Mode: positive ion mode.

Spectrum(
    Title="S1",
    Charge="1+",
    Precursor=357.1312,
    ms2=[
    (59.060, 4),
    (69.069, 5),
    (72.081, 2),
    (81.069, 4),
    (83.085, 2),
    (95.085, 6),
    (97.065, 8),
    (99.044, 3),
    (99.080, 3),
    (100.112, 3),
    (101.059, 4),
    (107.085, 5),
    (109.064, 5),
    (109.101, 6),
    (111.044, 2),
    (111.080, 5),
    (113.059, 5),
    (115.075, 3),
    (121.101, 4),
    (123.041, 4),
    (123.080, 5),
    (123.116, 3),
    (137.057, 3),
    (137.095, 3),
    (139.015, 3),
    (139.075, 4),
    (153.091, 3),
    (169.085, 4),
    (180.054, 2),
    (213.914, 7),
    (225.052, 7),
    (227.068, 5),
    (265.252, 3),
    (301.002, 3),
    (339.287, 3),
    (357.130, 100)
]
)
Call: Tentative composition C18H22NaO6+. Retention time: 730 s. CE 32.
Peak formulas, by exact mass: 69.069: C5H9+ | 81.069: C6H9+ | 83.085: C6H11+ | 95.085: C7H11+ | 97.065: C6H9O+ | 99.044: C5H7O2+ | 99.080: C6H11O+ | 101.059: C5H9O2+ | 107.085: C8H11+ | 109.064: C7H9O+ | 109.101: C8H13+ | 111.044: C6H7O2+ | 111.080: C7H11O+ | 113.059: C6H9O2+ | 115.075: C6H11O2+ | 123.041: C5H8NaO2+ | 137.057: C6H10NaO2+ | 137.095: C9H13O+ | 139.075: C8H11O2+ | 153.091: C9H13O2+ | 169.085: C9H13O3+ | 180.054: C11H9NaO+• | 225.052: C12H10NaO3+ | 227.068: C12H12NaO3+ | 357.130: precursor

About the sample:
Sample origin: Mus musculus
Mass spectrometer: Thermo Q Exactive HF hybrid Orbitrap
Medium: standard chow diet
Material: liver
Dataset: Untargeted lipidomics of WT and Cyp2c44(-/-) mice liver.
